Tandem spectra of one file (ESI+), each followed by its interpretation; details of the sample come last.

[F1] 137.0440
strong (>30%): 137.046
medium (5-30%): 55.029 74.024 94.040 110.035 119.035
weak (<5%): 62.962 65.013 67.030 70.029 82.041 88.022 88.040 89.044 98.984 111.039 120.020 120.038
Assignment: [M+H]+ of C5H4N4O, probably Hypoxanthine, Oc1ncnc2nc[nH]c12. (p = 0.72). RT = 80 s.
Ranked candidates for C5H4N4O [M+H]+: 0.72 Hypoxanthine, Oc1ncnc2nc[nH]c12; 0.08 Allopurinol, Oc1ncnc2n[nH]cc12; 0.05 3,4-dihydroimidazo[4,5-b]pyrazin-5-one, O=c1cnc2nc[nH]c2[nH]1; 0.15 something else
Assigned peaks: 55.029 = C2H3N2+ (loss of C3H2N2O); 65.013 = C3HN2+ (loss of C2H4N2O); 67.030 = C3H3N2+ (loss of C2H2N2O); 70.029 = C3H4NO+ (loss of C2HN3); 82.041 = C3H4N3+ (loss of C2HNO); 94.040 = C4H4N3+ (loss of HNCO); 110.035 = C4H4N3O+ (loss of HCN); 119.035 = C5H3N4+ (loss of H2O); 137.046 = precursor

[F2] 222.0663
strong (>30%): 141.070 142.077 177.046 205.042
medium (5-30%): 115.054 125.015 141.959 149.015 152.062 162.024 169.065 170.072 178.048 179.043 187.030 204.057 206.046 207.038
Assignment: [M+H]+ of C12H12ClNO, probably Dehydronorketamine, NC1(c2ccccc2Cl)CCC=CC1=O. Class: Benzene and substituted derivatives. (p = 0.75). RT = 225 s.
Ranked candidates for C12H12ClNO [M+H]+: 0.75 Dehydronorketamine, NC1(c2ccccc2Cl)CCC=CC1=O; 0.25 something else
Assigned peaks: 115.054 = C9H7+; 125.015 = C7H6Cl+ chlorobenzyl; 141.070 = C11H9+ (loss of CH4ClNO); 142.077 = C11H10+•; 149.015 = C9H6Cl+ (loss of C3H7NO); 169.065 = C9H12ClN+•; 170.072 = C12H10O+•; 177.046 = C11H10Cl+ (loss of CH3NO); 187.030 = C12H8Cl+ (loss of H2O + NH3); 204.057 = C12H11ClN+ (loss of H2O); 205.042 = C12H10ClO+ (loss of NH3)

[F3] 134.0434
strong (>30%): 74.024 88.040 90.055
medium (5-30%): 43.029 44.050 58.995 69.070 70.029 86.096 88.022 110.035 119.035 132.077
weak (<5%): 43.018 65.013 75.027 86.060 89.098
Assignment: Tentatively Aspartic acid, NC(CC(=O)O)C(=O)O (C4H7NO4, [M+H]+). (p = 0.68). RT = 46 s.
Ranked candidates for C4H7NO4 [M+H]+: 0.68 Aspartic acid, NC(CC(=O)O)C(=O)O; 0.32 something else
Assigned peaks: 44.050 = C2H6N+ (loss of C2H2O4); 70.029 = C3H4NO+ (loss of CH2O2 + H2O); 74.024 = C2H4NO2+ (loss of C2H4O2); 88.040 = C3H6NO2+ (loss of CH2O2); 90.055 = C3H8NO2+ (loss of CO2)

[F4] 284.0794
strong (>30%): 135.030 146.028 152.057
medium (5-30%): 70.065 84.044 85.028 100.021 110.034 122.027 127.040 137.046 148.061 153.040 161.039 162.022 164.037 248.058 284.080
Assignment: By mass alone: 135.030 C5H3N4O+, 110.034 C4H4N3O+, 85.028 C4H5O2+, 84.044 C4H6NO+, 70.065 C4H8N+. No formula scored well. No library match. RT = 53 s

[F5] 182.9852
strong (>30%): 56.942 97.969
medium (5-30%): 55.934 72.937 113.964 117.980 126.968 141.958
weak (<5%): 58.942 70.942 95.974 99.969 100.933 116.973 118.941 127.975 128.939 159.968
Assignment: Likely inorganic or metal-containing ion. (p = 0.80). RT = 10 s

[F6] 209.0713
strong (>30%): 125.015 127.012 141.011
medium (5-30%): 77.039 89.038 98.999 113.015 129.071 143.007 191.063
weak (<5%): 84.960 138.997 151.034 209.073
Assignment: Ion C12H14ClO+, likely [M+H]+ of C12H13ClO; structure open. (p = 0.82). RT = 231 s.
Ranked candidates for C12H13ClO [M+H]+: 0.18 (2-chlorophenyl)-cyclopentylmethanone, O=C(c1ccccc1Cl)C1CCCC1; 0.06 (4-chlorophenyl)-cyclopentylmethanone, O=C(c1ccc(Cl)cc1)C1CCCC1; 0.76 something else
Assigned peaks: 77.039 = C6H5+; 89.038 = C7H5+; 98.999 = C5H4Cl+; 113.015 = C6H6Cl+ (loss of C6H8O); 125.015 = C7H6Cl+ (loss of C5H8O); 129.071 = C10H9+ (loss of C2H5ClO); 141.011 = C7H6ClO+ (loss of C5H8); 191.063 = C12H12Cl+ (loss of H2O); 209.073 = precursor

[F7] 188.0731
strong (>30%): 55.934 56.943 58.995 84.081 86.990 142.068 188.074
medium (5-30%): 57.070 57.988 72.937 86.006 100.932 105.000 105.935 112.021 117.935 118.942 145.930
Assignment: Ion C8H14NO2S+, likely [M+H]+ of C8H13NO2S; structure open. (p = 0.87). RT = 228 s.
Assigned peaks: 57.070 = C4H9+; 58.995 = C2H3S+; 84.081 = C5H10N+; 86.006 = C3H4NS+; 86.990 = C3H3OS+; 105.000 = C3H5O2S+ (loss of C5H9N); 112.021 = C5H6NS+ (loss of C3H8O2); 142.068 = C7H12NS+ (loss of CH2O2); 188.074 = precursor

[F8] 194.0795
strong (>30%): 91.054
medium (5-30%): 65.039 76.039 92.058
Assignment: Tentatively Phenylacetylglycine, O=C(O)CNC(=O)Cc1ccccc1 (C10H11NO3, [M+H]+). (p = 0.58). RT = 239 s.
Ranked candidates for C10H11NO3 [M+H]+: 0.58 Phenylacetylglycine, O=C(O)CNC(=O)Cc1ccccc1; 0.42 something else
Assigned peaks: 65.039 = C5H5+; 76.039 = C2H6NO2+; 91.054 = C7H7+

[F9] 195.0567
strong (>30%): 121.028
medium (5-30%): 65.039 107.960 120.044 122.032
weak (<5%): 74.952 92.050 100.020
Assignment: Tentative composition C11H12ClO+. Possibly formed in the source. Some main peaks are unassigned, so the spectrum may be mixed. RT = 145 s

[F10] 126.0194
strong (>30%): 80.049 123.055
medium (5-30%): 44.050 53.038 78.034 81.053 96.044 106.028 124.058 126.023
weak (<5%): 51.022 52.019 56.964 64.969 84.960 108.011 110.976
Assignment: By mass alone: 78.034 C5H4N+. No formula scored well. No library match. RT = 61 s

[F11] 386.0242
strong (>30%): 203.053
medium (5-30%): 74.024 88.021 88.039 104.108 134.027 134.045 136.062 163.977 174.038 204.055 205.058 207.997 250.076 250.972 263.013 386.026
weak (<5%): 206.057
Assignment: By mass alone: 136.062 C5H6N5+, 104.108 C5H14NO+, 88.039 C3H6NO2+, 74.024 C2H4NO2+. No formula scored well. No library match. RT = 38 s

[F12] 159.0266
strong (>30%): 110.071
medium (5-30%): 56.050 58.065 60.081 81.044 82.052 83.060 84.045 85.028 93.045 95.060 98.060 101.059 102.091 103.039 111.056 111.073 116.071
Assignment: Tentative composition C5H4N4NaO+. Possibly formed in the source. Some main peaks are unassigned, so the spectrum may be mixed. RT = 42 s

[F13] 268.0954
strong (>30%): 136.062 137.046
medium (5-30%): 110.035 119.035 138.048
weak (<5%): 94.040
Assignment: By mass alone: 119.035 C5H3N4+, 110.035 C4H4N3O+. No formula scored well. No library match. RT = 81 s

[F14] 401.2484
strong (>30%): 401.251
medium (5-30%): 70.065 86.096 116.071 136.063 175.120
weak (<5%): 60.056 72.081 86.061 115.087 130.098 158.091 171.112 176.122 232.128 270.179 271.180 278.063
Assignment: Tentative composition C17H33N6O5+. (p = 0.57). RT = 207 s.
Assigned peaks: 70.065 = C4H8N+; 72.081 = C4H10N+; 86.096 = C5H12N+; 115.087 = C5H11N2O+; 116.071 = C5H10NO2+; 130.098 = C5H12N3O+; 136.063 = C7H8N2O+•; 171.112 = C8H15N2O2+; 175.120 = C6H15N4O2+; 232.128 = C9H18N3O4+; 270.179 = C11H22N6O2+•; 271.180 = C15H21N5+•; 401.251 = precursor

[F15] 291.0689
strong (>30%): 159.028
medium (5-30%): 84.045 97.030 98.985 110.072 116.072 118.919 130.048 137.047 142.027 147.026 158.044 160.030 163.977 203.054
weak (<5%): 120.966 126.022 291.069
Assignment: Tentatively Inosine, O=c1nc[nH]c2c1ncn2C1OC(CO)C(O)C1O (C10H12N4O5, [M+Na]+). A better scan would help confirm this. (p = 0.57). RT = 53 s.
Ranked candidates for C10H12N4O5 [M+Na]+: 0.57 Inosine, O=c1nc[nH]c2c1ncn2C1OC(CO)C(O)C1O; 0.03 Allopurinol riboside, OCC1OC(n2ncc3c(O)ncnc32)C(O)C1O; 0.40 something else
Assigned peaks: 84.045 = C4H6NO+; 110.072 = C5H8N3+; 116.072 = C5H10NO2+; 142.027 = C7H5NNaO+; 147.026 = C3H8NaO5+; 158.044 = C6H8NO4+; 159.028 = C5H4N4NaO+; 203.054 = C7H8N4NaO2+ (loss of C3H4O3); 291.069 = precursor

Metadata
Organism or sample type: Mus musculus
Mass spectrometer: impact II
Preparation in this study: 10 mg tissue extracted with acetonitrile:methanol:water 2:2:1, dried, resuspended in acetonitrile-water 1:1; RP C18 UHPLC (BEH C18) on Bruker Impact II QTOF, positive mode.
Material: kidney
Method: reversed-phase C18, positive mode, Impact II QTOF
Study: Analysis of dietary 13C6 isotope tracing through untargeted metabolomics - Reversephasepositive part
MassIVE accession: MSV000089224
